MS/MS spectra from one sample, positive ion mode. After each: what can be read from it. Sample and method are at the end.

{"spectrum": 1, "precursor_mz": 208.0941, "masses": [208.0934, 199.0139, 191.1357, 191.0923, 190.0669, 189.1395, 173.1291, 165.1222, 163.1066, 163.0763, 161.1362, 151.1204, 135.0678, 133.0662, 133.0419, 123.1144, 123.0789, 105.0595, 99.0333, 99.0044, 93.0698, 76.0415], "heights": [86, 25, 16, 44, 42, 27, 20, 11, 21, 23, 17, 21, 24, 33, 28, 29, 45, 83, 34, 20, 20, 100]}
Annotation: No confident match or formula. RT = 2.8 min

{"spectrum": 2, "precursor_mz": 267.1221, "masses": [265.1445, 251.1210, 250.1097, 249.1507, 249.1120, 249.0108, 248.1298, 237.1065, 231.1030, 217.0879, 205.1363, 187.0778, 172.0782, 167.0647, 159.0809, 157.0668, 95.0850], "heights": [4, 3, 10, 6, 100, 3, 2, 4, 2, 2, 2, 6, 2, 2, 5, 5, 2], "ion": ["", "", "", "", "C14H17O4+ (H2O lost)", "", "", "", "", "", "", "", "", "", "C11H11O+", "", ""]}
Annotation: Ion formula probably C14H19O5+. (p = 0.57). RT = 2.7 min.
Structure candidates for C14H18O5 [M+H]+, most likely first: 8% 3-methoxyl-botryosphaerone D, CCc1c(OC)cc2c(c1O)C(=O)CC(OC)C2O | 8% COc1c(C=O)c(O)c(C)c(O)c1C(=O)CC(C)C | 4% COc1c(C)c(O)c(C=O)c(O)c1C(=O)CC(C)C | 80% something else

{"spectrum": 3, "precursor_mz": 605.2184, "masses": [605.2171, 603.2545, 481.1269, 445.1865, 444.1261, 437.1578, 428.1327, 426.2166, 417.1027, 405.1690, 397.1192, 393.1797, 366.1350, 365.1347, 365.0486, 363.1599, 355.0478, 345.1223, 344.0983, 339.1610, 337.1049, 293.1371, 291.1223, 290.1433, 289.1136, 286.1352, 265.1133, 261.1072, 261.0799, 254.0511, 204.1137, 192.1222, 190.0608, 184.1219, 175.0817, 149.0510], "heights": [100, 3, 4, 8, 4, 5, 4, 4, 5, 4, 4, 4, 7, 20, 4, 4, 4, 4, 4, 3, 17, 8, 4, 4, 6, 3, 3, 4, 6, 4, 4, 4, 3, 3, 7, 4], "ion": ["C28H38NaO13+ precursor", "", "C20H26NaO12+", "", "", "", "", "", "", "", "", "", "", "C20H22NaO5+", "", "", "", "", "", "C21H23O4+", "C18H18NaO5+", "", "", "", "C9H21O10+", "", "", "C13H18NaO4+", "C7H17O10+", "", "", "", "", "", "", ""]}
Annotation: Ion formula probably C28H38NaO13+. (p = 0.50). RT = 2.8 min

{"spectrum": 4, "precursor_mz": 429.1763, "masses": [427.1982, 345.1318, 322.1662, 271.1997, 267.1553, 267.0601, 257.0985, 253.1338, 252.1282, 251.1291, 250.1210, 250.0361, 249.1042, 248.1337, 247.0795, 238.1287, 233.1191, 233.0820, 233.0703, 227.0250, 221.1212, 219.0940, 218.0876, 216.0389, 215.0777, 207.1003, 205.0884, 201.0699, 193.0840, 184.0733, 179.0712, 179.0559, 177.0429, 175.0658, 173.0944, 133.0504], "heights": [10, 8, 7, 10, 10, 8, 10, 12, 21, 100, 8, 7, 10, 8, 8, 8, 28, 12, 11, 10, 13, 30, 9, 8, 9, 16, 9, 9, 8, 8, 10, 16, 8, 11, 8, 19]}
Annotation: Formula candidates: C21H25N4O6+ (88% of fragment height). RT = 2.7 min

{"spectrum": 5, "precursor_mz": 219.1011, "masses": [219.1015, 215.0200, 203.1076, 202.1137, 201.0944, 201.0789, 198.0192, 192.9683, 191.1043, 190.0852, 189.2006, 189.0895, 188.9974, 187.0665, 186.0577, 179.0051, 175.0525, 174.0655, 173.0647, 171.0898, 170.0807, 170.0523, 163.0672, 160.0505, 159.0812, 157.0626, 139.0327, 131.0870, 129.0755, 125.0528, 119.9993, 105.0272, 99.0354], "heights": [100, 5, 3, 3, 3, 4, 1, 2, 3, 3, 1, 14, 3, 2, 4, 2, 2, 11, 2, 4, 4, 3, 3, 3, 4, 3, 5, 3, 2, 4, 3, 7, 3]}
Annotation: Ion formula probably C13H15O3+. RT = 2.7 min

{"spectrum": 6, "precursor_mz": 569.3138, "masses": [569.3198, 567.0758, 461.1744, 431.1401, 420.1682, 417.1759, 417.1316, 394.0640, 372.0902, 366.1284, 365.1380, 355.2501, 353.1964, 338.0854, 337.0974, 337.0519, 323.1501, 309.1574, 307.1439, 305.1160, 302.1393, 295.1502, 295.0275, 283.1545, 271.1001, 267.1608, 267.1233, 252.1242, 251.1263, 249.1093, 217.1245, 183.0686, 181.0510, 177.0796, 167.0624, 163.0828], "heights": [100, 8, 8, 9, 8, 8, 9, 7, 7, 12, 44, 7, 11, 13, 13, 12, 8, 7, 10, 10, 7, 7, 7, 10, 8, 15, 14, 7, 13, 39, 8, 8, 8, 7, 10, 8], "ion": ["C24H50NaO13+ precursor", "", "", "", "", "", "", "", "", "", "C13H26NaO10+", "", "", "", "C9H21O13+", "", "", "C13H25O8+", "", "", "", "", "", "", "C9H19O9+", "C15H23O4+", "", "", "", "", "C14H17O2+", "", "C9H9O4+", "", "", ""]}
Annotation: [M+Na]+ of C24H50O13; best candidate, uncertain: dodecaethylene glycol, OCCOCCOCCOCCOCCOCCOCCOCCOCCOCCOCCOCCO. This ion alone may not settle the call. (p = 0.68). RT = 2.9 min

{"spectrum": 7, "precursor_mz": 202.1793, "masses": [202.1783, 185.1603, 185.1137, 184.1276, 184.1080, 179.0107, 178.9794, 177.9553, 176.1362, 165.0870, 144.1388, 144.1125, 143.8232, 143.1059, 143.0639, 129.1185, 126.1260, 126.0909, 113.0975], "heights": [100, 1, 5, 3, 3, 3, 4, 2, 3, 2, 4, 4, 3, 35, 3, 2, 3, 3, 1], "ion": ["C11H24NO2+ precursor", "", "", "", "", "", "", "", "", "", "C8H18NO+ (C3H6O lost)", "", "", "C8H15O2+ (C3H9N lost)", "", "", "C8H16N+ (C3H8O2 lost)", "", ""]}
Annotation: Ion formula probably C11H24NO2+. (p = 0.56). RT = 2.7 min

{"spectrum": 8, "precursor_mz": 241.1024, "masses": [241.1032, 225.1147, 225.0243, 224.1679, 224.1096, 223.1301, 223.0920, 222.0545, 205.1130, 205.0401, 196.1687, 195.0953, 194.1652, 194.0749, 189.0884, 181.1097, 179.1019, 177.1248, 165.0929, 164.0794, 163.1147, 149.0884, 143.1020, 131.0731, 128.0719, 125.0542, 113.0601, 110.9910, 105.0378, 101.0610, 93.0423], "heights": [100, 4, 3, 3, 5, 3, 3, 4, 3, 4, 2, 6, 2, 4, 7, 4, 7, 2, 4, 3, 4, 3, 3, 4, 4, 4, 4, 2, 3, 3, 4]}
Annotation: Composition C10H18NaO5+; not identified further. This ion alone may not settle the call. RT = 2.8 min

{"spectrum": 9, "precursor_mz": 157.0856, "masses": [157.0823, 154.0102, 149.0265, 130.0649, 129.9743, 129.0919, 129.0712, 121.0615, 111.0808, 97.0545, 95.0868, 93.0698, 87.0835, 83.0870, 83.0640], "heights": [33, 3, 6, 8, 5, 34, 7, 5, 100, 6, 9, 10, 10, 40, 6], "ion": ["", "", "", "", "", "C7H13O2+ (CO lost)", "", "", "C7H11O+ (CH2O2 lost)", "", "C7H11+ (CH2O3 lost)", "C7H9+ (CH2O2 + H2O lost)", "", "C6H11+ (C2H2O3 lost)", ""]}
Annotation: C8H13O3+; most likely C8H12O3 as [M+H]+. No structure assigned. (p = 0.85). RT = 2.6 min.
Structure candidates for C8H12O3 [M+H]+, most likely first: 11% 3,3,5-trimethyloxane-2,6-dione, CC1CC(C)(C)C(=O)OC1=O | 89% something else

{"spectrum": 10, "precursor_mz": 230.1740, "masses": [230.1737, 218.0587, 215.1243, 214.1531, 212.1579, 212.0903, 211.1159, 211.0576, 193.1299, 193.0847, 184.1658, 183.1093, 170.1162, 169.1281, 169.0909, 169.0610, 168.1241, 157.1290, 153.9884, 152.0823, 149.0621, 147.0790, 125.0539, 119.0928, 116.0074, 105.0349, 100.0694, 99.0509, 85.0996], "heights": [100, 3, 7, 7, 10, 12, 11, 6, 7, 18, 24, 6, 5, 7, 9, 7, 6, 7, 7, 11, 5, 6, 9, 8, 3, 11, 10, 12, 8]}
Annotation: Ion formula probably C12H24NO3+. RT = 2.5 min

{"spectrum": 11, "precursor_mz": 332.1479, "masses": [330.1918, 315.1251, 313.1902, 313.1070, 302.1041, 302.0441, 297.1682, 296.1683, 296.1499, 286.1024, 285.1401, 271.1316, 267.1369, 267.1010, 258.0795, 242.1393, 237.0833, 235.0889, 231.1062, 227.0625, 224.0980, 219.0894, 210.0806, 199.0975, 193.0500, 189.1038, 174.9941, 173.1378, 167.1028, 167.0716, 165.0567, 150.0563, 149.0591, 149.0225, 106.0330, 105.0386], "heights": [5, 8, 13, 6, 8, 4, 4, 5, 6, 4, 6, 4, 5, 4, 6, 5, 5, 4, 4, 4, 5, 4, 7, 5, 7, 6, 6, 10, 5, 10, 10, 9, 100, 5, 5, 5], "ion": ["", "C18H19O5+ (NH3 lost)", "", "", "C16H16NO5+ (C2H6 lost)", "", "", "", "", "", "", "C17H19O3+ (CH3NO2 lost)", "", "C17H15O3+ (CH7NO2 lost)", "", "", "", "", "", "", "", "", "", "C10H15O4+", "C10H9O4+", "", "", "", "", "C9H11O3+", "", "C8H8NO2+", "C9H9O2+", "C8H5O3+", "", ""]}
Annotation: Ion formula probably C18H22NO5+. (p = 0.81). RT = 2.8 min

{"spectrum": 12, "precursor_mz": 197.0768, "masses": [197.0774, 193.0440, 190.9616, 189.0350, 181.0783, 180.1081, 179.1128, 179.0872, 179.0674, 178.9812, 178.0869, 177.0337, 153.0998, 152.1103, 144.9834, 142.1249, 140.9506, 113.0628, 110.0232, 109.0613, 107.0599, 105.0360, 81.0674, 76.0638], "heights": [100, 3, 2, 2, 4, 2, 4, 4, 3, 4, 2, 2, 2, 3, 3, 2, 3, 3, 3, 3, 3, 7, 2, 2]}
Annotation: Composition C8H14NaO4+; not identified further. This ion alone may not settle the call. RT = 2.7 min

{"spectrum": 13, "precursor_mz": 415.2503, "masses": [415.2500, 413.2698, 413.1975, 413.1467, 371.2337, 339.1877, 328.2021, 327.2000, 303.1193, 301.1650, 283.1808, 267.0213, 263.0682, 261.1056, 260.1236, 258.2209, 257.1774, 253.0903, 245.1227, 233.0839, 233.0294, 232.0980, 227.1269, 227.0918, 223.0977, 221.1316, 216.1197, 214.1237, 197.0198, 179.1118, 177.1112, 175.0887, 133.0868, 89.0624, 87.0408, 78.0283], "heights": [100, 11, 7, 7, 10, 6, 5, 6, 5, 5, 5, 5, 8, 6, 6, 7, 7, 6, 5, 7, 8, 5, 5, 7, 9, 13, 8, 7, 5, 8, 58, 7, 57, 6, 8, 6], "ion": ["C18H39O10+ precursor", "", "", "", "", "", "", "C14H31O8+ (piece *OCCOCCOCCOCCOCCOCCOCCO)", "", "C15H25O6+", "", "", "", "", "", "", "", "", "", "", "", "", "C12H19O4+", "C11H15O5+", "C12H15O4+", "C17H17+", "", "", "", "", "C8H17O4+ (piece *CCOCCOCCOCCO)", "", "C6H13O3+ (piece *CCOCCOCCO)", "", "", ""]}
Annotation: [M+H]+ of C18H38O10, probably Nonaethylene glycol, OCCOCCOCCOCCOCCOCCOCCOCCOCCO. (p = 0.83). RT = 2.6 min.
Structure candidates for C18H38O10 [M+H]+, most likely first: 83% Nonaethylene glycol, OCCOCCOCCOCCOCCOCCOCCOCCOCCO | 17% something else

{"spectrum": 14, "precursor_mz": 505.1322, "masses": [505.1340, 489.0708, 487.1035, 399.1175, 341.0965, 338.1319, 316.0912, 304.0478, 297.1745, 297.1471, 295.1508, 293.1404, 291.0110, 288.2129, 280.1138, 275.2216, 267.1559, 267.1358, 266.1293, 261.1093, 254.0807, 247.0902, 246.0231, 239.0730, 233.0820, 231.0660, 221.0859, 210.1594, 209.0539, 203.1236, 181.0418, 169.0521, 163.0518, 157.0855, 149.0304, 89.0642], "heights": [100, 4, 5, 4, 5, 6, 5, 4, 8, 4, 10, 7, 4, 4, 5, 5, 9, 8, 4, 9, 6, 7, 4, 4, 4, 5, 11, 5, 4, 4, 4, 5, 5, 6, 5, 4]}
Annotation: Ion formula probably C22H26NaO12+. This ion alone may not settle the call. RT = 2.9 min

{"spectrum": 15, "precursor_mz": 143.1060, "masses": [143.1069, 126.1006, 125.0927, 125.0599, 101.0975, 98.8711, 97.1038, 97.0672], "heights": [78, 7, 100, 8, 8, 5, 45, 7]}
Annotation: Composition C8H15O2+; not identified further. A better scan would help confirm this. RT = 2.7 min

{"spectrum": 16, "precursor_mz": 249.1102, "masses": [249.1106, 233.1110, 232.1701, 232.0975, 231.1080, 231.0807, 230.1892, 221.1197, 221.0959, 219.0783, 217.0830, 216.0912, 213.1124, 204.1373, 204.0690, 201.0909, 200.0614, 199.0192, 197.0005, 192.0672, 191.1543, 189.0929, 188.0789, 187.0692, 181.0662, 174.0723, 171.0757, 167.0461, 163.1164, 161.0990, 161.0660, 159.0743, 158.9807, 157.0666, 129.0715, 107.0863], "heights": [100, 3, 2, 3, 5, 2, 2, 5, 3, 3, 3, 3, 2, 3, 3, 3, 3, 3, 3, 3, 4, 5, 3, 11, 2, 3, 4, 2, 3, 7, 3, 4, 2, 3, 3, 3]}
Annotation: Ion formula probably C14H17O4+. A better scan would help confirm this. RT = 2.9 min

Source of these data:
Sample origin: Homo sapiens
MS platform: maXis
Study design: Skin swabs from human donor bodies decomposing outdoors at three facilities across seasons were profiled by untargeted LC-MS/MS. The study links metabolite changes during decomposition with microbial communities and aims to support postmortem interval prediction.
Treatment: decomposition of donor body outdoors
Method: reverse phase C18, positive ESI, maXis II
Material: skin swab
Clinical group: deceased
Extract: 80% methanol
Dataset: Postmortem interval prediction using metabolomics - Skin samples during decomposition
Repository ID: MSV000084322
